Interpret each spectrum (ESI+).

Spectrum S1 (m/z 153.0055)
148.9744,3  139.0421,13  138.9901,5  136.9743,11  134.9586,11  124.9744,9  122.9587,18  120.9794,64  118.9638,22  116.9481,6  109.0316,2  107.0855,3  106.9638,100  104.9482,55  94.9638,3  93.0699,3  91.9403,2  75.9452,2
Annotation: Likely inorganic or metal-containing ion. It comes off at 1187 s.

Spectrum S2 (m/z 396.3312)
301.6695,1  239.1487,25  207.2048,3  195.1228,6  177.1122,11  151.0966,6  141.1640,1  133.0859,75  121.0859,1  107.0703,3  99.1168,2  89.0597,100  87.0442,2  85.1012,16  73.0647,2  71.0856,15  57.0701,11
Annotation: Tentatively 2-[2-[2-[2-(2-decoxyethoxy)ethoxy]ethoxy]ethoxy]ethanol, CCCCCCCCCCOCCOCCOCCOCCOCCO or a related isomer (C20H42O6, [M+NH4]+). Class: Organooxygen compounds. It comes off at 1185 s.
Chance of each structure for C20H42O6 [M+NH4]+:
  2-[2-[2-[2-(2-decoxyethoxy)ethoxy]ethoxy]ethoxy]ethanol, CCCCCCCCCCOCCOCCOCCOCCOCCO 0.52
  CCCCC(C)CCCCOCCOCCOCCOCCOCCO 0.06
  CCCCCCC(C)CCOCCOCCOCCOCCOCCO 0.05
  CC(C)CCCCCCCOCCOCCOCCOCCOCCO 0.04
  CCCCCC(C)CCCOCCOCCOCCOCCOCCO 0.04
  none of these 0.29

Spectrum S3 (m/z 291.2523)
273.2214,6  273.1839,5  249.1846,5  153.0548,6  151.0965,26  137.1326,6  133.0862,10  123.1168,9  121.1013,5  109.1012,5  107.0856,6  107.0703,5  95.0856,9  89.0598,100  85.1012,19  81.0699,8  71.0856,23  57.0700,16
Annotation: Likely formula C16H34O4 ([M+H]+, ion C16H35O4+). Class: Organooxygen compounds. A better scan would help confirm this. It comes off at 1185 s.
Chance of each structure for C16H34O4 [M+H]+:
  2-[2-(2-decoxyethoxy)ethoxy]ethanol, CCCCCCCCCCOCCOCCOCCO 0.49
  2-[2-(2-decan-2-yloxyethoxy)ethoxy]ethanol, CCCCCCCCC(C)OCCOCCOCCO 0.03
  none of these 0.48

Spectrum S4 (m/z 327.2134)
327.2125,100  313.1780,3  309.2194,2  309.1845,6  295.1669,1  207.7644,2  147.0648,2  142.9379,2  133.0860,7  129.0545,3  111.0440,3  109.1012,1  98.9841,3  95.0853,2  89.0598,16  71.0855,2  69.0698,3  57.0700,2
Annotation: Best ion formula, uncertain: C16H32NaO5+. Another ion of the same compound would help confirm this. It comes off at 1185 s.

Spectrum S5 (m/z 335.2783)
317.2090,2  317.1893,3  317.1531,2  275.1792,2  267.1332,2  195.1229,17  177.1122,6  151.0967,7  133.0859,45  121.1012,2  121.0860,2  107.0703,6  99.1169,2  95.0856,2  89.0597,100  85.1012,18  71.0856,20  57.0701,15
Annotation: Tentatively 2-[2-[2-(2-decoxyethoxy)ethoxy]ethoxy]ethanol, CCCCCCCCCCOCCOCCOCCOCCO or a related isomer (C18H38O5, [M+H]+). Class: Organooxygen compounds. It comes off at 1186 s.
Chance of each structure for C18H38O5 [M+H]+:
  2-[2-[2-(2-decoxyethoxy)ethoxy]ethoxy]ethanol, CCCCCCCCCCOCCOCCOCCOCCO 0.69
  none of these 0.31

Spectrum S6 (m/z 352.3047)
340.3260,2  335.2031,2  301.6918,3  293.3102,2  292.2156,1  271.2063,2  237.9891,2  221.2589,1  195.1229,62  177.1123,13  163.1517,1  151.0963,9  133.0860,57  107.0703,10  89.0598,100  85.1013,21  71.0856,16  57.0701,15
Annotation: Tentatively 2-[2-[2-(2-decoxyethoxy)ethoxy]ethoxy]ethanol, CCCCCCCCCCOCCOCCOCCOCCO or a related isomer (C18H38O5, [M+NH4]+). Class: Organooxygen compounds. It comes off at 1184 s.
Chance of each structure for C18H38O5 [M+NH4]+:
  2-[2-[2-(2-decoxyethoxy)ethoxy]ethoxy]ethanol, CCCCCCCCCCOCCOCCOCCOCCO 0.58
  2-[2-[2-[2-(8-methylnonoxy)ethoxy]ethoxy]ethoxy]ethanol, CC(C)CCCCCCCOCCOCCOCCOCCO 0.08
  none of these 0.34

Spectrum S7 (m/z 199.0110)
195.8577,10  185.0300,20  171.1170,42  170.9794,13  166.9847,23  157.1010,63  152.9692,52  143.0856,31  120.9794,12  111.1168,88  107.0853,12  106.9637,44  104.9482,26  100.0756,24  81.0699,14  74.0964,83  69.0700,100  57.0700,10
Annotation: Likely nickel adduct ion: NiC4H13O5+. A better scan would help confirm this. It comes off at 1187 s.

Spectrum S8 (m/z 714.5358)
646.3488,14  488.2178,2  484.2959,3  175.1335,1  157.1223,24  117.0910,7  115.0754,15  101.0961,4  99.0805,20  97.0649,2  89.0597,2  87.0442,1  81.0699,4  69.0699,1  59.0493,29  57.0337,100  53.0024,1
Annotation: Best ion formula, uncertain: C36H76NO12+. It comes off at 1186 s.
Chance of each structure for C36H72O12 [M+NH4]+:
  C=CCOCC(C)OCC(C)OCC(C)OCC(C)OCC(C)OCC(C)OCC(C)OCC(C)OCC(C)OCC(C)OCC(C)O (in silico) 0.14
  none of these 0.86

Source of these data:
Acquired on: Q Exactive HF
Sample metadata: material: river surface water; extract: solid-phase extraction (HLB disk), acetonitrile/water 10:90; method: LC-HRMS Q Exactive HF, positive mode; setting: river, Luxembourg monitoring
Study: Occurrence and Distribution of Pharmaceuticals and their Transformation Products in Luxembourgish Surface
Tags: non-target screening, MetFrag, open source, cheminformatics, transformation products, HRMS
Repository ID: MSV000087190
